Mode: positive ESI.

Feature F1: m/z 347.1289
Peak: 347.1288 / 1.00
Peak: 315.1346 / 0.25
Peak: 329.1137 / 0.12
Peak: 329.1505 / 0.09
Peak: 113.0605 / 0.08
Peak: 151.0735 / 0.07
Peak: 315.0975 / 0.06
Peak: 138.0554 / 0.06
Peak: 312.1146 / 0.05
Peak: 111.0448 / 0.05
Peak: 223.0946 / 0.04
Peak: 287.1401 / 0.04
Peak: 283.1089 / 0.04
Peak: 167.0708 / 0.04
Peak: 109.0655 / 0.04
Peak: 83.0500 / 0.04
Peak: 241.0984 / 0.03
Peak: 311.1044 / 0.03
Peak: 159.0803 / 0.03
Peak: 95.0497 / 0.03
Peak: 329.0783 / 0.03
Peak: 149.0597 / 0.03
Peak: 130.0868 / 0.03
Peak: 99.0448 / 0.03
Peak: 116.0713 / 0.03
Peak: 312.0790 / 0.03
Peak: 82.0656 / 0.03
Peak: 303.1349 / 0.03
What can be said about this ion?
By mass alone: 116.0713 C5H10NO2+, 82.0656 C5H8N+. tR 163 s.

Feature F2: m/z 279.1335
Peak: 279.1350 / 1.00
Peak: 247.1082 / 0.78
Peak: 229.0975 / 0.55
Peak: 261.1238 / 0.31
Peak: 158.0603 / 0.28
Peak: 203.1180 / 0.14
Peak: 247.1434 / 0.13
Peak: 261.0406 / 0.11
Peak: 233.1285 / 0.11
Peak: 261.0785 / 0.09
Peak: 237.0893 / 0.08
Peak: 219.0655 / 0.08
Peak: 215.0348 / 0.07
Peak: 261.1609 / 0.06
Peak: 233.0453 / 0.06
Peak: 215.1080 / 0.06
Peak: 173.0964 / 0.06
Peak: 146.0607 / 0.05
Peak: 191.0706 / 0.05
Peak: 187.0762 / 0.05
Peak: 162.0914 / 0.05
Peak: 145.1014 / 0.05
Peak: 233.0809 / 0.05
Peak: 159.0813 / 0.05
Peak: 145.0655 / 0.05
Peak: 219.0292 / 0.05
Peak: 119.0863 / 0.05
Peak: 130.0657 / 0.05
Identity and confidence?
The ion is C14H19N2O4+. A better scan would help confirm this. Confidence 0.92. tR 170 s.
Peak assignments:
  279.1350: C14H19N2O4+ (precursor)
  261.1238: C14H17N2O3+
  247.1082: C13H15N2O3+
  237.0893: C11H13N2O4+
  233.1285: C13H17N2O2+
  233.0809: C13H13O4+
  229.0975: C13H13N2O2+
  219.0655: C12H11O4+
  203.1180: C12H15N2O+
  191.0706: C11H11O3+
  187.0762: C12H11O2+
  173.0964: C12H13O+
  162.0914: C10H12NO+
  159.0813: C11H11O+
  158.0603: C10H8NO+
  146.0607: C9H8NO+
  145.1014: C11H13+
  145.0655: C10H9O+
  130.0657: C9H8N+
  119.0863: C9H11+

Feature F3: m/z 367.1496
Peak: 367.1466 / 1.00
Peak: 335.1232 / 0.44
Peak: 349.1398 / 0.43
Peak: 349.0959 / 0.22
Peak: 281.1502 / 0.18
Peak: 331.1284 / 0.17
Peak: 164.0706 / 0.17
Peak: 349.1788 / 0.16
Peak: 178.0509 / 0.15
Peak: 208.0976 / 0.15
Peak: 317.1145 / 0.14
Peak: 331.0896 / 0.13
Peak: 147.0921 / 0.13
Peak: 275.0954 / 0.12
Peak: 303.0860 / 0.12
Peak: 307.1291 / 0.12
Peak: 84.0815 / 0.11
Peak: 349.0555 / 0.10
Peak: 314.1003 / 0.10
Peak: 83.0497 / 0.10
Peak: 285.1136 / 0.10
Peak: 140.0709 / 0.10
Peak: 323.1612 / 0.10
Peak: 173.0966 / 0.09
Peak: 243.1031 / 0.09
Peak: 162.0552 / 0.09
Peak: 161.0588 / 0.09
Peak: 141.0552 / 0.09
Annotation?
Precursor loses H2O to 349.1398, CH4O to 335.1232, 2 H2O to 331.1284, C3H2O3 to 281.1502. By mass alone: 147.0921 C9H11N2+, 84.0815 C5H10N+. tR 162 s.

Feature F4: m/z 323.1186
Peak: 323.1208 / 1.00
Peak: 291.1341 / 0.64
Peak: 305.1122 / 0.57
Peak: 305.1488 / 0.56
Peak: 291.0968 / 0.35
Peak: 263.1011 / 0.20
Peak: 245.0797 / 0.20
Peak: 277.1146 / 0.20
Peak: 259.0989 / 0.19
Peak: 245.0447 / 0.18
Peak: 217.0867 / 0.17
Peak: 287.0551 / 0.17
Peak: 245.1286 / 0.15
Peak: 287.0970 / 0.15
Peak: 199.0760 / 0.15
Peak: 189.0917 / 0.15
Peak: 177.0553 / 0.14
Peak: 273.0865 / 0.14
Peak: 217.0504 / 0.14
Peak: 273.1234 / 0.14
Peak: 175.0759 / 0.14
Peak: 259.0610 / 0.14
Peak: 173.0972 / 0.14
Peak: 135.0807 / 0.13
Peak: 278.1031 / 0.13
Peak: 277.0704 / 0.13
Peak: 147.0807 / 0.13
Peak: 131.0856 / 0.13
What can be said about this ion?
Precursor loses 2 H2O to 287.0970, CH2O2 to 277.1146. By mass alone: 131.0856 C10H11+. tR 176 s.

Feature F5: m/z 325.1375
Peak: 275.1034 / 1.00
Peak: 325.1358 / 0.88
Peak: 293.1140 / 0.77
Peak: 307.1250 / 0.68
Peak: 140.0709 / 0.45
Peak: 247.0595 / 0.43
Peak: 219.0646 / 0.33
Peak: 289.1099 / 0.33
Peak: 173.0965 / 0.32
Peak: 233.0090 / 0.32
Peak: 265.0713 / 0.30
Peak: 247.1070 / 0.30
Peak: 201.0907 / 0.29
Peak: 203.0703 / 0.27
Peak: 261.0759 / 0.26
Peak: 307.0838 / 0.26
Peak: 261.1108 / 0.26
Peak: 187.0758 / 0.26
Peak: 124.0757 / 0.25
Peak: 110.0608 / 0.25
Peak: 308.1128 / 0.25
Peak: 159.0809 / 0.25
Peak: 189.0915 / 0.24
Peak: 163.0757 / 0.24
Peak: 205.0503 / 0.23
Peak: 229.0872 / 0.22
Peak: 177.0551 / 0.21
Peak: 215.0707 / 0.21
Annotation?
Precursor loses NH3 to 308.1128, CH4O to 293.1140. tR 179 s.

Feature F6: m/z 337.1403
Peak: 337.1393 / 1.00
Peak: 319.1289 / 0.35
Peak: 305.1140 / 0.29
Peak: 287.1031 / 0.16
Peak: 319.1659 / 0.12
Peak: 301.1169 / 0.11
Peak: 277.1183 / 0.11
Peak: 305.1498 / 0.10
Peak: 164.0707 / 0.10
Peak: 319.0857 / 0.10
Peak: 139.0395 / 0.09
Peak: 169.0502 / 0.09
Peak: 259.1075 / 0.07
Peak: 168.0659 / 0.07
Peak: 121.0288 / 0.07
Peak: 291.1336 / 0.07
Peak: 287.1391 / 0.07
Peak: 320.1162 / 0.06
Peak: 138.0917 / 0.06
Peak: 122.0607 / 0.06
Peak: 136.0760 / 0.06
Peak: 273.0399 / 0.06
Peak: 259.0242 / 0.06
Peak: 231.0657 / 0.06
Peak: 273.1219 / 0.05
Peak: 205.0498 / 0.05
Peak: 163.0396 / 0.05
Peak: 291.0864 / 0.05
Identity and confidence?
Ion formula probably C16H21N2O6+. Confidence 0.83. tR 166 s.
Peak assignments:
  337.1393: C16H21N2O6+ (precursor)
  320.1162: C16H18NO6+
  319.1289: C16H19N2O5+
  305.1140: C15H17N2O5+
  291.1336: C15H19N2O4+
  291.0864: C15H15O6+
  287.1031: C15H15N2O4+
  277.1183: C14H17N2O4+
  273.1219: C12H19NO6+•
  259.1075: C14H15N2O3+
  231.0657: C13H11O4+
  205.0498: C11H9O4+
  169.0502: C8H9O4+
  168.0659: C8H10NO3+
  164.0707: C9H10NO2+
  163.0396: C9H7O3+
  139.0395: C7H7O3+
  138.0917: C8H12NO+
  136.0760: C8H10NO+
  122.0607: C7H8NO+
  121.0288: C7H5O2+

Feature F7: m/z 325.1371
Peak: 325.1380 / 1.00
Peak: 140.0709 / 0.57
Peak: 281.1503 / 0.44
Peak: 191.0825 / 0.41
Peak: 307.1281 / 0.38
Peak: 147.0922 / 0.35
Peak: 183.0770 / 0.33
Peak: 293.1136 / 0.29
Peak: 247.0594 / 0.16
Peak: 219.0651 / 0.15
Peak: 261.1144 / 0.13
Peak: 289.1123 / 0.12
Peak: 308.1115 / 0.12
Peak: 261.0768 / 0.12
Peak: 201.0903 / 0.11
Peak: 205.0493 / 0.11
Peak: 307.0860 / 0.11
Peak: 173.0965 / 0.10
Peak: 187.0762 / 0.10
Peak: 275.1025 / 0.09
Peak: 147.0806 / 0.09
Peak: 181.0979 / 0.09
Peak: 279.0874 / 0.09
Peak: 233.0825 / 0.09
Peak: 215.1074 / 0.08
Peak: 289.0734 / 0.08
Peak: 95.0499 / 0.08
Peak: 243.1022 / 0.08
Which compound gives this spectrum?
Precursor loses NH3 to 308.1115, H2O to 307.1281, CH4O to 293.1136. By mass alone: 147.0922 C9H11N2+. Tentative formulas, best first: C13H22N2NaO6+, score 0.23. tR 172 s.

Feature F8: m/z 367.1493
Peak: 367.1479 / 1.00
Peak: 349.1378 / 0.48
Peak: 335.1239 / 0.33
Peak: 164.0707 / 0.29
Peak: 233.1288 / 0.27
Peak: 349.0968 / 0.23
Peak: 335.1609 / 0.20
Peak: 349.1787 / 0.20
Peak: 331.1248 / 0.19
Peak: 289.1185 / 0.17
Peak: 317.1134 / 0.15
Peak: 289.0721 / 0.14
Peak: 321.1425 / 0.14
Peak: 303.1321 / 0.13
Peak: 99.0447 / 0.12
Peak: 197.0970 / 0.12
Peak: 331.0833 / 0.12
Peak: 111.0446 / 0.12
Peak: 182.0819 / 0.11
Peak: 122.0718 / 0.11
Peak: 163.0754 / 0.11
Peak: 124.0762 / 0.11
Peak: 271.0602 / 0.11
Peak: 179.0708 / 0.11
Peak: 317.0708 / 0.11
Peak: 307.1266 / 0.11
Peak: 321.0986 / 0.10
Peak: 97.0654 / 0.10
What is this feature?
C17H23N2O7+; most likely C17H22N2O7 as [M+H]+. No structure assigned. A better scan would help confirm this. Confidence 0.74. tR 170 s.
Peak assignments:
  367.1479: C17H23N2O7+ (precursor)
  335.1239: C16H19N2O6+
  321.0986: C16H17O7+
  317.1134: C16H17N2O5+
  303.1321: C13H21NO7+•
  289.1185: C15H17N2O4+
  289.0721: C15H13O6+
  271.0602: C15H11O5+
  233.1288: C13H17N2O2+
  197.0970: C14H13O+
  182.0819: C9H12NO3+
  179.0708: C10H11O3+
  164.0707: C9H10NO2+
  163.0754: C10H11O2+
  124.0762: C7H10NO+
  111.0446: C6H7O2+
  99.0447: C5H7O2+
  97.0654: C6H9O+

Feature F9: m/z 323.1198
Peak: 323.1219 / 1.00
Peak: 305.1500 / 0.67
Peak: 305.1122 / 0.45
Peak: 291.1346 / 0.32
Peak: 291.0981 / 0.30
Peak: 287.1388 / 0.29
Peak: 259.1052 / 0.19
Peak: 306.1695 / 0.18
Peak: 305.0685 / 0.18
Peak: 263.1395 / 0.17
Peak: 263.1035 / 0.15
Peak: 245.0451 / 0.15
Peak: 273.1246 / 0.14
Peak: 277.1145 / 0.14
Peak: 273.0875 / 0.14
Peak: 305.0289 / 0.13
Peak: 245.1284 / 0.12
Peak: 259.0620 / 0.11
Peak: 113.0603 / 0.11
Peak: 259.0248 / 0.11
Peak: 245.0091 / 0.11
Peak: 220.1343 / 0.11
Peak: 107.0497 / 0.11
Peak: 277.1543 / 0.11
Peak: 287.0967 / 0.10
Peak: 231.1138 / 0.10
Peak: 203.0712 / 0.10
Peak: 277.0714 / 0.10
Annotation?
Precursor loses H2O to 305.1122, CH2O2 to 277.1145, CH2O2 + H2O to 259.1052. tR 167 s.

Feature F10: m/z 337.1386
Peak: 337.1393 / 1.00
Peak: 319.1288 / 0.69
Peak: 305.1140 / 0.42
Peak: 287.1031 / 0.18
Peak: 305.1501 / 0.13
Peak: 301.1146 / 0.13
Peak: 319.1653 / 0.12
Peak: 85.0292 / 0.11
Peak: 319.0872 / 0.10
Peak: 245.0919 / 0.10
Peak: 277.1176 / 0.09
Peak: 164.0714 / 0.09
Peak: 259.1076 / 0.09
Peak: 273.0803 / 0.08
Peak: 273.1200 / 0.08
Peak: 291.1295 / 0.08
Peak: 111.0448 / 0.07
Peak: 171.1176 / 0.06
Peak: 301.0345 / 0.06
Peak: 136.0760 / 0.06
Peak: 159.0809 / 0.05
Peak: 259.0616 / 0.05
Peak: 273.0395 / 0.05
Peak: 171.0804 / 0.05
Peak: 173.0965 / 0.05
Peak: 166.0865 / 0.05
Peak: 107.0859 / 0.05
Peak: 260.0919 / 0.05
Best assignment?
Ion formula probably C16H21N2O6+. Confidence 0.83. tR 172 s.
Peak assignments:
  337.1393: C16H21N2O6+ (precursor)
  319.1288: C16H19N2O5+
  305.1140: C15H17N2O5+
  287.1031: C15H15N2O4+
  277.1176: C14H17N2O4+
  260.0919: C14H14NO4+
  259.1076: C14H15N2O3+
  259.0616: C14H11O5+
  245.0919: C13H13N2O3+
  173.0965: C12H13O+
  171.1176: C13H15+
  171.0804: C12H11O+
  166.0865: C9H12NO2+
  164.0714: C9H10NO2+
  159.0809: C11H11O+
  136.0760: C8H10NO+
  111.0448: C6H7O2+
  107.0859: C8H11+
  85.0292: C4H5O2+

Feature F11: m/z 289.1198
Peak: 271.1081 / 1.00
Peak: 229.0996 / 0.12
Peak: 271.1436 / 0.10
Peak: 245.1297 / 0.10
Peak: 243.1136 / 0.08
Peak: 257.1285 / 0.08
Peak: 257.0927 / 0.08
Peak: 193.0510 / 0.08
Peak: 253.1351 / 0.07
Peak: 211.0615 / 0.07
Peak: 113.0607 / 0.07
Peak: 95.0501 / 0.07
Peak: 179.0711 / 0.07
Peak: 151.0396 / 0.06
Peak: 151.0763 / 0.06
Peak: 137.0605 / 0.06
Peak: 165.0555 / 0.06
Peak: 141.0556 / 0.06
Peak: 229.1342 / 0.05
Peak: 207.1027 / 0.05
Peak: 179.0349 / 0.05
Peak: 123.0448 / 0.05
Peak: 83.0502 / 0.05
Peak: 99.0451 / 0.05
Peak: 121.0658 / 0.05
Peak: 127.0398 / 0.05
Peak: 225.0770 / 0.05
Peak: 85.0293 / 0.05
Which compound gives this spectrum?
Precursor loses C2H4O2 to 229.0996. Tentative formulas, best first: C15H17N2O4+, score 0.66. Top candidate: [M+H]+ of C15H16N2O4. Assuming C15H17N2O4+: main product ions: 271.1081 C15H15N2O3+, 257.0927 C14H13N2O3+, 245.1297 C14H17N2O2+, 243.1136 C14H15N2O2+, 229.0996 C13H13N2O2+, 207.1027 C12H15O3+, 193.0510 C10H9O4+, 179.0711 C10H11O3+, 179.0349 C9H7O4+, 165.0555 C9H9O3+, 151.0763 C9H11O2+, 151.0396 C8H7O3+, 141.0556 C7H9O3+, 137.0605 C8H9O2+, 127.0398 C6H7O3+, 123.0448 C7H7O2+, 121.0658 C8H9O+, 113.0607 C6H9O2+, 99.0451 C5H7O2+, 95.0501 C6H7O+, 85.0293 C4H5O2+, 83.0502 C5H7O+. tR 172 s.

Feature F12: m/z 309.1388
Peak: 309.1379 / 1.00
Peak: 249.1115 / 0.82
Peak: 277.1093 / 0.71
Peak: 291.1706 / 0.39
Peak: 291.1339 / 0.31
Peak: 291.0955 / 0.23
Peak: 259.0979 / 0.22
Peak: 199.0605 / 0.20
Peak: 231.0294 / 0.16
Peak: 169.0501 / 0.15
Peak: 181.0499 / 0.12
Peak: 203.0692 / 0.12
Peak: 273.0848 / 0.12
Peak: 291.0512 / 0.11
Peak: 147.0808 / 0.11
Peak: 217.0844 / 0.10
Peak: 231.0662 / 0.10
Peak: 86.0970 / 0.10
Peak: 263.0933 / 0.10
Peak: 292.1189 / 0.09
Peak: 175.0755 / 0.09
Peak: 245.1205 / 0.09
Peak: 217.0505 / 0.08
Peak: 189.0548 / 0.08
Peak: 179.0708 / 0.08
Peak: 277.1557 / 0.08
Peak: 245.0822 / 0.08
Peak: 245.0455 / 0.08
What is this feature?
By mass alone: 86.0970 C5H12N+. tR 176 s.

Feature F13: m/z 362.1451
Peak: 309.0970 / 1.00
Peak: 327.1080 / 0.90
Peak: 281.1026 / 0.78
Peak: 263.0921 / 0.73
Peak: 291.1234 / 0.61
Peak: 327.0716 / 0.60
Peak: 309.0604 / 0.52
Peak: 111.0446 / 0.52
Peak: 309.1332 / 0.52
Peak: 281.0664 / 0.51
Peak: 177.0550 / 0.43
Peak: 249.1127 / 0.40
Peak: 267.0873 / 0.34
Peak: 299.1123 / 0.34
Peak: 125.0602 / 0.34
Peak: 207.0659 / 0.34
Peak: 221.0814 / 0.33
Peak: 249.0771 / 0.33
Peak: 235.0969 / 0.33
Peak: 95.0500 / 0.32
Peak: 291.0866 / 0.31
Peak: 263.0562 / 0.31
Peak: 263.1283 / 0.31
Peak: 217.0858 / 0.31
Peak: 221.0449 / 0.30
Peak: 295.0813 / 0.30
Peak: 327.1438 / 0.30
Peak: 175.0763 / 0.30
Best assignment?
Ion formula probably C15H24NO9+. Confidence 0.57. tR 162 s.
Peak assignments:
  327.1080: C15H19O8+
  309.0970: C15H17O7+
  299.1123: C14H19O7+
  295.0813: C14H15O7+
  291.0866: C15H15O6+
  281.1026: C14H17O6+
  281.0664: C13H13O7+
  267.0873: C13H15O6+
  263.0921: C14H15O5+
  263.0562: C13H11O6+
  249.1127: C14H17O4+
  249.0771: C13H13O5+
  235.0969: C13H15O4+
  221.0814: C12H13O4+
  217.0858: C13H13O3+
  177.0550: C10H9O3+
  175.0763: C11H11O2+
  125.0602: C7H9O2+
  111.0446: C6H7O2+
  95.0500: C6H7O+

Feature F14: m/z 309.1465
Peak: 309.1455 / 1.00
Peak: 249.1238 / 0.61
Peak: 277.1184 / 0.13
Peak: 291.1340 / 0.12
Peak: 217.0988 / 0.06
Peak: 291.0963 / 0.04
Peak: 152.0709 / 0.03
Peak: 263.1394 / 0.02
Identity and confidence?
C15H21N2O5+; most likely C15H20N2O5 as [M+H]+. No structure assigned. Confidence 0.71. tR 163 s.
Peak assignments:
  309.1455: C15H21N2O5+ (precursor)
  291.1340: C15H19N2O4+
  277.1184: C14H17N2O4+
  263.1394: C14H19N2O3+
  249.1238: C13H17N2O3+
  217.0988: C12H13N2O2+
  152.0709: C8H10NO2+

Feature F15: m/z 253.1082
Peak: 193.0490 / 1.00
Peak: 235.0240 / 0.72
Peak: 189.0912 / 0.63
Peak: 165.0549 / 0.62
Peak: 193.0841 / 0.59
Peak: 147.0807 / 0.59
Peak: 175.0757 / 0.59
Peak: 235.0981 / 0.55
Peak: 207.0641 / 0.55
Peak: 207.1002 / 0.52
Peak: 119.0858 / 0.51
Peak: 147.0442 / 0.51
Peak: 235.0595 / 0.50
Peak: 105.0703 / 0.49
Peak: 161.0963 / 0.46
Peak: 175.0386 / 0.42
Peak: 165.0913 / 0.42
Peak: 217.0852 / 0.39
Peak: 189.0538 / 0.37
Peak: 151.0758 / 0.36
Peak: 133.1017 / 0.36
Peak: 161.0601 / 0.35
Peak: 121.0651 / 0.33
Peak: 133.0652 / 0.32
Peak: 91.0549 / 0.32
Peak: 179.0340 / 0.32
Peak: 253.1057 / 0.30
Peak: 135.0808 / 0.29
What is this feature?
The ion is C13H17O5+. Confidence 0.96. tR 175 s.
Peak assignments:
  253.1057: C13H17O5+ (precursor)
  235.0981: C13H15O4+
  189.0912: C12H13O2+
  179.0340: C9H7O4+
  175.0757: C11H11O2+
  175.0386: C10H7O3+
  165.0913: C10H13O2+
  165.0549: C9H9O3+
  161.0963: C11H13O+
  161.0601: C10H9O2+
  151.0758: C9H11O2+
  147.0807: C10H11O+
  147.0442: C9H7O2+
  135.0808: C9H11O+
  133.1017: C10H13+
  133.0652: C9H9O+
  121.0651: C8H9O+
  119.0858: C9H11+
  105.0703: C8H9+
  91.0549: C7H7+

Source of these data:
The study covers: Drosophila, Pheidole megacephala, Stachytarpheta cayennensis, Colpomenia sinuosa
MS platform: Q Exactive
Method: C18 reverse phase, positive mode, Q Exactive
Material: seawater dissolved organic matter
Latitude and longitude as deposited: 21.64 N, 158.06 W
Extract: methanol (100%)
Dataset: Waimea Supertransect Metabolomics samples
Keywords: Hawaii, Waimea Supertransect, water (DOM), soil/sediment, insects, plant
